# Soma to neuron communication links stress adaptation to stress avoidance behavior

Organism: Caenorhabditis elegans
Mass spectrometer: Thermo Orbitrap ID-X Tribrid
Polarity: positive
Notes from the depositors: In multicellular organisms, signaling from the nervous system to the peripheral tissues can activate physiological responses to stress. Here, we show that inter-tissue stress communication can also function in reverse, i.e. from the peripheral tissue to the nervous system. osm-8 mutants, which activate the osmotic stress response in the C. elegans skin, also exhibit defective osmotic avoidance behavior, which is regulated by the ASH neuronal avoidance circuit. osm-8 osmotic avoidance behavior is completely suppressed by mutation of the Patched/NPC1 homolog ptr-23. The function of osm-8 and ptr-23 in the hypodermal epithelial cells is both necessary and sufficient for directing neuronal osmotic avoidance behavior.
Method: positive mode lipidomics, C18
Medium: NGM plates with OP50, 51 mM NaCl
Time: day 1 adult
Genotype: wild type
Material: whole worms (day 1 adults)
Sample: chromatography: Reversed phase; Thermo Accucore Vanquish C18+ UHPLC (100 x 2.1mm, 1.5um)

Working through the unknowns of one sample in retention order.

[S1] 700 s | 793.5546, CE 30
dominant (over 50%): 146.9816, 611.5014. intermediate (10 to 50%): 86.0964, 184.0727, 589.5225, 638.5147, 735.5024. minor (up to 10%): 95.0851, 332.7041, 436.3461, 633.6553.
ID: Tentative composition C45H79NO8P+. What was isolated is the M+1 isotope of that ion.

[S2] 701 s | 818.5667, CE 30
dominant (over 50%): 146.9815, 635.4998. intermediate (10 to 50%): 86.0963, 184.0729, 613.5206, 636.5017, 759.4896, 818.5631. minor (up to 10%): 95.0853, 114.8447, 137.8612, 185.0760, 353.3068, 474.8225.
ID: Tentative composition C45H82NNaO8P+. Likely class: Glycerophospholipids.

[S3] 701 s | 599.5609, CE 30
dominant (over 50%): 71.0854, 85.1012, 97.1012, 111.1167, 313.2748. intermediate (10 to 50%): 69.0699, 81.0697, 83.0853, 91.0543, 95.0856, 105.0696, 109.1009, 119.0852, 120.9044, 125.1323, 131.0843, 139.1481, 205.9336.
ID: C37H75O5+; most likely C37H74O5 as [M+H]+. No structure assigned.

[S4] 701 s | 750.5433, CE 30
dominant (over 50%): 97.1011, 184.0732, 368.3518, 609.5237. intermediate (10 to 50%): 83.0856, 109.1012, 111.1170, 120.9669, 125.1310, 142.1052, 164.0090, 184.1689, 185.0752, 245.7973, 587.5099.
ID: Losses from the precursor: C2H8NO4P to 609.5237. Tentative composition C43H77NO7P+. Likely class: Glycerophospholipids. A better scan would help confirm this.

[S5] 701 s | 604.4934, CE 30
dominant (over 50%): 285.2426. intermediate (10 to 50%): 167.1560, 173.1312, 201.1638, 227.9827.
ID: Tentative composition C37H66NO5+.

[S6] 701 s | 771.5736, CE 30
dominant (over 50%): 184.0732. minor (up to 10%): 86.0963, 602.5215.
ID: Tentatively PE-NMe2(18:2(9Z,12Z)/18:1(9Z)), CCCCCC=CCC=CCCCCCCCC(=O)OCC(COP(=O)(O)OCCN(C)C)OC(=O)CCCCCCCC=CCCCCCCCC or a related isomer (C43H80NO8P, [M+H]+). What was isolated is the M+1 isotope of that ion.

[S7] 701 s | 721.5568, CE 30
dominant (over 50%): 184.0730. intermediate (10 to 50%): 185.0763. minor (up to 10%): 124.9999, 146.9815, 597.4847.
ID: Lipid PC 31:0 (C39H78NO8P, [M+H]+); chains and positions are not fixed. What was isolated is the M+1 isotope of that ion.

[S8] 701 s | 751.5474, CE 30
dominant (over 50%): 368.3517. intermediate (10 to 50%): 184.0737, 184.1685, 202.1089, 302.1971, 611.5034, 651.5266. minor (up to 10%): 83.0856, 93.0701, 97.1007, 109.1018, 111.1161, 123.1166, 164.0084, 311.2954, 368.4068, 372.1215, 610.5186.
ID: Tentative composition C43H77NO7P+. What was isolated is the M+1 isotope of that ion. The spectrum may be mixed.

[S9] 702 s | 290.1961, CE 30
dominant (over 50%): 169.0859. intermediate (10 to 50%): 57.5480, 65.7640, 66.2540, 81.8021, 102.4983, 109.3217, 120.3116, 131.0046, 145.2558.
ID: Tentative composition C14H28NO5+. A better scan would help confirm this. Some main peaks are unassigned, so the spectrum may be mixed. The spectrum may be mixed.

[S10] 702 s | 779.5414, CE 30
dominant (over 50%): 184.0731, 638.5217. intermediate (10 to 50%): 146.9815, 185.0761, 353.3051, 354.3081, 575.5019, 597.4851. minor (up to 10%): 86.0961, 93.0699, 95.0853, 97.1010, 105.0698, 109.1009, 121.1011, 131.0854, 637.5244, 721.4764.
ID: Losses from the precursor: C2H8NO4P to 638.5217. Ion formula C44H77NO8P+; adduct and structure open. Likely class: Glycerophospholipids. What was isolated is the M+1 isotope of that ion.

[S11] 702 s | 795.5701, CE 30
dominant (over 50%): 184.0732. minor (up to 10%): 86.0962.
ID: Tentatively PE-NMe2(20:4(5Z,8Z,11Z,14Z)/18:1(11Z)), CCCCCC=CCC=CCC=CCC=CCCCC(=O)OCC(COP(=O)(O)OCCN(C)C)OC(=O)CCCCCCCCCC=CCCCCCC or a related isomer (C45H80NO8P, [M+H]+). Likely class: Glycerophospholipids. What was isolated is the M+1 isotope of that ion.

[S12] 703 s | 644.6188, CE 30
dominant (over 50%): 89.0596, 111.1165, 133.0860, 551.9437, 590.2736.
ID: Tentative composition C39H82NO5+.
Possible structures for C39H78O5 [M+NH4]+ (probability): 2-[2-(2-pentadecoxyethoxy)ethoxy]ethyl octadecanoate, CCCCCCCCCCCCCCCCCC(=O)OCCOCCOCCOCCCCCCCCCCCCCCC (12%) | not listed (88%)

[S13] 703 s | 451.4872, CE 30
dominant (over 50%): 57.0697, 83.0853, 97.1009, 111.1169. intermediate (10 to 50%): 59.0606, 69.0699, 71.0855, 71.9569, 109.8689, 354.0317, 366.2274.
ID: C31H63O+; most likely C31H62O as [M+H]+. No structure assigned.
Possible structures for C31H62O [M+H]+ (probability): hentriacontan-6-one, CCCCCCCCCCCCCCCCCCCCCCCCCC(=O)CCCCC (6%) | hentriacontan-8-one, CCCCCCCCCCCCCCCCCCCCCCCC(=O)CCCCCCC (5%) | not listed (89%)

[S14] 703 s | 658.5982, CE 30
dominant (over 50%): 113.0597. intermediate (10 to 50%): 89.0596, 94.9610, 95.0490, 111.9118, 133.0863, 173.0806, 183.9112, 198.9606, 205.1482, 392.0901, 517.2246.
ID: Fragments with one fitting formula: 173.0806 C8H13O4+, 113.0597 C6H9O2+, 89.0596 C4H9O2+. Commonly read as 89.0596 (polyethylene glycol unit), though other structures fit.

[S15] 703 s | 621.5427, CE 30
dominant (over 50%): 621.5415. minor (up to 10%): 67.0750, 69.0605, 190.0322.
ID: Tentative composition C37H74NaO5+. Another ion of the same compound would help confirm this.
